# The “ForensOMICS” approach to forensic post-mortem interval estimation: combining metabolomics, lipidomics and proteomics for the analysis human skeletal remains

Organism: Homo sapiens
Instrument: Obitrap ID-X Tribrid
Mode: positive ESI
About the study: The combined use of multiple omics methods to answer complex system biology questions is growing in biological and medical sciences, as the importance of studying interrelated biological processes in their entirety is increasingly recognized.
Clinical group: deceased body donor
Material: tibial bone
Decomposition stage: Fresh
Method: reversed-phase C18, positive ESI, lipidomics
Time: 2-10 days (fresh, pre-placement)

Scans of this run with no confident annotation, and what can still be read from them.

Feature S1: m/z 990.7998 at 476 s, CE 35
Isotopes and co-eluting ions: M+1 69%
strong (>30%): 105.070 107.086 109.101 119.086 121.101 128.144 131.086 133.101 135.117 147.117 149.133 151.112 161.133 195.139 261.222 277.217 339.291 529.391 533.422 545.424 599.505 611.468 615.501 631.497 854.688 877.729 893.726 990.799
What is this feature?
Small ions: 161.133 C12H17+, 151.112 C10H15O+, 149.133 C11H17+, 147.117 C11H15+, 135.117 C10H15+, 131.086 C10H11+, 128.144 C8H18N+, 121.101 C9H13+, 119.086 C9H11+, 109.101 C8H13+, 107.086 C8H11+, 105.070 C8H9+.

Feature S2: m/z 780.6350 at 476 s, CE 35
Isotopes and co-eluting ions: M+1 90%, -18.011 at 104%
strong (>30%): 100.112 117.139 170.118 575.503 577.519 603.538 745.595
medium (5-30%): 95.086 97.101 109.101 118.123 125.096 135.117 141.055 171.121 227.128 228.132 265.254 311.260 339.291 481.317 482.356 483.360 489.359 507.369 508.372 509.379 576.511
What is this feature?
Best ion formula, uncertain: C46H86NO8+.
Annotated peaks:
  95.086 C7H11+
  97.101 C7H13+
  109.101 C8H13+
  125.096 C8H13O+
  135.117 C10H15+
  141.055 C7H9O3+
  170.118 C9H16NO2+
  227.128 C12H19O4+
  265.254 C18H33O+
  311.260 C19H35O3+
  339.291 C21H39O3+
  481.317 C27H45O7+
  507.369 C30H51O6+
  575.503 C37H67O4+
  576.511 C37H68O4+•
  577.519 C37H69O4+

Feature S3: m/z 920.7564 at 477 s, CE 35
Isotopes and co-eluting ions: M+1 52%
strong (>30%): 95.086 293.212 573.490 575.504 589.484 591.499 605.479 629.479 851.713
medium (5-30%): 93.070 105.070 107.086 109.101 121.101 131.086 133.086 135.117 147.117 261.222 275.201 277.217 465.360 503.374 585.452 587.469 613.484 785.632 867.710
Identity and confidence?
Best ion formula, uncertain: C55H102NO9+.
Annotated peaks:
  93.070 C7H9+
  95.086 C7H11+
  105.070 C8H9+
  107.086 C8H11+
  109.101 C8H13+
  121.101 C9H13+
  131.086 C10H11+
  135.117 C10H15+
  147.117 C11H15+
  261.222 C18H29O+
  275.201 C18H27O2+
  277.217 C18H29O2+
  293.212 C18H29O3+
  503.374 C31H51O5+
  573.490 C37H65O4+
  575.504 C37H67O4+
  587.469 C37H63O5+
  589.484 C37H65O5+
  591.499 C37H67O5+
  605.479 C37H65O6+
  867.710 C55H95O7+ loss of 2 H2O + NH3

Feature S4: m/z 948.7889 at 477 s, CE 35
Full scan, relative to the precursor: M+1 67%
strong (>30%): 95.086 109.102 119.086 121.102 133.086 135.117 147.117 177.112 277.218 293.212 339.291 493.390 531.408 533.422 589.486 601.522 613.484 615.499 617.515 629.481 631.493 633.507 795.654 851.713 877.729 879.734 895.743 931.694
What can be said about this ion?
Small ions: 147.117 C11H15+, 135.117 C10H15+, 121.102 C9H13+, 119.086 C9H11+, 109.102 C8H13+, 95.086 C7H11+.

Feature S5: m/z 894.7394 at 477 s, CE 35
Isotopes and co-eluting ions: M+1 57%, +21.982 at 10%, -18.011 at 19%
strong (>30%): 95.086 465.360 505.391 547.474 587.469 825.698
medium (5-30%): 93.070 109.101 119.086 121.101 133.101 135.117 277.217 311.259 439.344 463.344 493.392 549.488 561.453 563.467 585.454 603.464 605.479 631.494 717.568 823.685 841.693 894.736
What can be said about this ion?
Small ions: 135.117 C10H15+, 121.101 C9H13+, 119.086 C9H11+, 109.101 C8H13+, 95.086 C7H11+, 93.070 C7H9+.

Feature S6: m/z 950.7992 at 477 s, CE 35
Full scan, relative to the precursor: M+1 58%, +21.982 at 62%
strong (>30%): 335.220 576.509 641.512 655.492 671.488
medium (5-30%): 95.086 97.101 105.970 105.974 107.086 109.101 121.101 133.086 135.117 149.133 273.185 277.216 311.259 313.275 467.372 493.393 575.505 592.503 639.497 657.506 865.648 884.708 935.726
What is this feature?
Small ions: 149.133 C11H17+, 135.117 C10H15+, 121.101 C9H13+, 109.101 C8H13+, 107.086 C8H11+, 97.101 C7H13+, 95.086 C7H11+.

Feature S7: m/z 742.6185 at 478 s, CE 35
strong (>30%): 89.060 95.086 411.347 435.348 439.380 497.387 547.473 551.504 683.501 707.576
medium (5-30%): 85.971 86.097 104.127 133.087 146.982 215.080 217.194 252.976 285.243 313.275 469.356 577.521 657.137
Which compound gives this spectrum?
Best ion formula, uncertain: C43H84NO8+. This scan alone may not settle the call.

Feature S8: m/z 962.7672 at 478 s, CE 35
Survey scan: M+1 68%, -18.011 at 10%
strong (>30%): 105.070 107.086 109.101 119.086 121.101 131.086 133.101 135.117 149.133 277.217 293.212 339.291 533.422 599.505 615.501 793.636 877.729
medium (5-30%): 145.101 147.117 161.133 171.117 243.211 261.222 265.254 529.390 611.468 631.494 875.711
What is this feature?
Small ions: 171.117 C13H15+, 161.133 C12H17+, 149.133 C11H17+, 147.117 C11H15+, 145.101 C11H13+, 135.117 C10H15+, 131.086 C10H11+, 121.101 C9H13+, 119.086 C9H11+, 109.101 C8H13+, 107.086 C8H11+, 105.070 C8H9+.

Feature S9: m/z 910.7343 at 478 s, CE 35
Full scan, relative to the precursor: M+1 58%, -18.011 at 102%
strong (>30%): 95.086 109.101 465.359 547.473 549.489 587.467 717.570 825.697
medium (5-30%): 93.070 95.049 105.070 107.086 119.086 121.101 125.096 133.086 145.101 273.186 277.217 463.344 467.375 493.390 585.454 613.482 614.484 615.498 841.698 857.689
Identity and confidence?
Small ions: 145.101 C11H13+, 125.096 C8H13O+, 121.101 C9H13+, 119.086 C9H11+, 109.101 C8H13+, 107.086 C8H11+, 105.070 C8H9+, 95.086 C7H11+, 95.049 C6H7O+, 93.070 C7H9+.

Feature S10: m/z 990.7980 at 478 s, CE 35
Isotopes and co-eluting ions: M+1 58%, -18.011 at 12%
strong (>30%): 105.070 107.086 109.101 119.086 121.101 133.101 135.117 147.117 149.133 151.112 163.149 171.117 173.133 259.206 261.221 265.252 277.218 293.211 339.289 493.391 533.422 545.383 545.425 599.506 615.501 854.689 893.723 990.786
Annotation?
Small ions: 173.133 C13H17+, 171.117 C13H15+, 163.149 C12H19+, 151.112 C10H15O+, 149.133 C11H17+, 147.117 C11H15+, 135.117 C10H15+, 121.101 C9H13+, 119.086 C9H11+, 109.101 C8H13+, 107.086 C8H11+, 105.070 C8H9+.

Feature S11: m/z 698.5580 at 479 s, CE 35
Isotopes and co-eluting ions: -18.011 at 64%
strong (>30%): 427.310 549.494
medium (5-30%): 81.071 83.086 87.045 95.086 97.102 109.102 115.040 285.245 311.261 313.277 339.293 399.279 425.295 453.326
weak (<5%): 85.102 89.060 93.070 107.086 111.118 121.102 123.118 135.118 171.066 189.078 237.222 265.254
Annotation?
Best ion formula, uncertain: C40H76NO8+.

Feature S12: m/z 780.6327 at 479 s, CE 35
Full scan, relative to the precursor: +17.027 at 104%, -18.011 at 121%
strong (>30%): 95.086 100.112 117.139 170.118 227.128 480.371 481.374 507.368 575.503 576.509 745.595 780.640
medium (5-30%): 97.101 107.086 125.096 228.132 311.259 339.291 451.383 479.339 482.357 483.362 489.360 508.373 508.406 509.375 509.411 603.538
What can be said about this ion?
Best ion formula, uncertain: C46H86NO8+.
Annotated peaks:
  95.086 C7H11+
  97.101 C7H13+
  107.086 C8H11+
  125.096 C8H13O+
  170.118 C9H16NO2+
  227.128 C12H19O4+
  311.259 C19H35O3+
  339.291 C21H39O3+
  479.339 C28H47O6+
  480.371 C28H50NO5+
  481.374 C25H53O8+
  507.368 C30H51O6+
  575.503 C37H67O4+
  745.595 C46H81O7+ loss of H2O + NH3
  780.640 C46H86NO8+ (precursor)

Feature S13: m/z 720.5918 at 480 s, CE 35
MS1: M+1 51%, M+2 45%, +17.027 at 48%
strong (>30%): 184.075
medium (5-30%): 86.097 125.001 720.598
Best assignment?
Likely formula C40H82NO7P ([M+H]+, ion C40H83NO7P+). Class: Glycerophospholipids.
Annotated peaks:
  86.097 C5H12N+
  184.075 C12H10NO+
  720.598 C40H83NO7P+ (precursor)

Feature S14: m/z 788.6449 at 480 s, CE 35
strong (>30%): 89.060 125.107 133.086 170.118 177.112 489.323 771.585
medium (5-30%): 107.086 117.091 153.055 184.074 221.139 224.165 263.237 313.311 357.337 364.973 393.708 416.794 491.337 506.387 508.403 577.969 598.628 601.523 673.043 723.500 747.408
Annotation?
Small ions: 170.118 C9H16NO2+, 153.055 C8H9O3+, 125.107 C7H13N2+, 117.091 C6H13O2+, 107.086 C8H11+, 89.060 C4H9O2+. The spectrum may be mixed.

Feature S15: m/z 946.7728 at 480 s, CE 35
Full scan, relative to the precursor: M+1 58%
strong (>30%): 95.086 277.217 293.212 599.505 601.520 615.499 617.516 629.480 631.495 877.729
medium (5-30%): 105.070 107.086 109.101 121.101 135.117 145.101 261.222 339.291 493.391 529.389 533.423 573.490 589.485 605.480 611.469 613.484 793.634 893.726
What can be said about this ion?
Best ion formula, uncertain: C57H104NO9+.
Annotated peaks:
  95.086 C7H11+
  105.070 C8H9+
  107.086 C8H11+
  109.101 C8H13+
  121.101 C9H13+
  135.117 C10H15+
  145.101 C11H13+
  261.222 C18H29O+
  277.217 C18H29O2+
  293.212 C18H29O3+
  339.291 C21H39O3+
  493.391 C30H53O5+
  529.389 C33H53O5+
  573.490 C37H65O4+
  589.485 C37H65O5+
  599.505 C39H67O4+
  601.520 C39H69O4+
  605.480 C37H65O6+
  613.484 C39H65O5+
  615.499 C39H67O5+
  617.516 C39H69O5+
  629.480 C39H65O6+
  631.495 C39H67O6+
  893.726 C57H97O7+ loss of 2 H2O + NH3

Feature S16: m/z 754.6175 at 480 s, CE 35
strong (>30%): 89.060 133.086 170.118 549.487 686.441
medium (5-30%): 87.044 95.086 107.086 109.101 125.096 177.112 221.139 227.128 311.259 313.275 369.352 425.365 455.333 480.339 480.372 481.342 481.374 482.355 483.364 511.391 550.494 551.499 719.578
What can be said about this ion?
Small ions: 170.118 C9H16NO2+, 125.096 C8H13O+, 109.101 C8H13+, 107.086 C8H11+, 95.086 C7H11+, 89.060 C4H9O2+, 87.044 C4H7O2+. The spectrum may be mixed.

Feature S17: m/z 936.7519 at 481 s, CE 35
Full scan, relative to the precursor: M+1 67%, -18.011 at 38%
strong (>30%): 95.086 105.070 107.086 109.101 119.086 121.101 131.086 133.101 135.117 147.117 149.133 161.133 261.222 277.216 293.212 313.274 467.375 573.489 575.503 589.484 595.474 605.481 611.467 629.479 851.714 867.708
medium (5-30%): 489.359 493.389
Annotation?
Small ions: 161.133 C12H17+, 149.133 C11H17+, 147.117 C11H15+, 135.117 C10H15+, 131.086 C10H11+, 121.101 C9H13+, 119.086 C9H11+, 109.101 C8H13+, 107.086 C8H11+, 105.070 C8H9+, 95.086 C7H11+.

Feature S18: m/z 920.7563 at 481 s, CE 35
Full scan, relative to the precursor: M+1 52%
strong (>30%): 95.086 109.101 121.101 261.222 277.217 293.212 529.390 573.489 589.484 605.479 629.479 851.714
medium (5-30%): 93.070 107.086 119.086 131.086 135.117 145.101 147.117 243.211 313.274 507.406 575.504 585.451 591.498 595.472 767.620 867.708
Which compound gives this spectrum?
Best ion formula, uncertain: C55H102NO9+.
Annotated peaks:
  93.070 C7H9+
  95.086 C7H11+
  107.086 C8H11+
  109.101 C8H13+
  119.086 C9H11+
  121.101 C9H13+
  131.086 C10H11+
  135.117 C10H15+
  145.101 C11H13+
  147.117 C11H15+
  243.211 C18H27+
  261.222 C18H29O+
  277.217 C18H29O2+
  293.212 C18H29O3+
  313.274 C19H37O3+
  507.406 C31H55O5+
  573.489 C37H65O4+
  575.504 C37H67O4+
  589.484 C37H65O5+
  591.498 C37H67O5+
  605.479 C37H65O6+
  867.708 C55H95O7+ loss of 2 H2O + NH3

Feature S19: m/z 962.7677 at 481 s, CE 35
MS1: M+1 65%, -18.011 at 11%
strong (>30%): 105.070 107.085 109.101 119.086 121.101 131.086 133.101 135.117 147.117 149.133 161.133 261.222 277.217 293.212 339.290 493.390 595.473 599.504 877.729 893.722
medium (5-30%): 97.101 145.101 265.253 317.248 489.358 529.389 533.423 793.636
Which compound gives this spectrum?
Small ions: 161.133 C12H17+, 149.133 C11H17+, 147.117 C11H15+, 145.101 C11H13+, 135.117 C10H15+, 131.086 C10H11+, 121.101 C9H13+, 119.086 C9H11+, 109.101 C8H13+, 107.085 C8H11+, 105.070 C8H9+, 97.101 C7H13+.
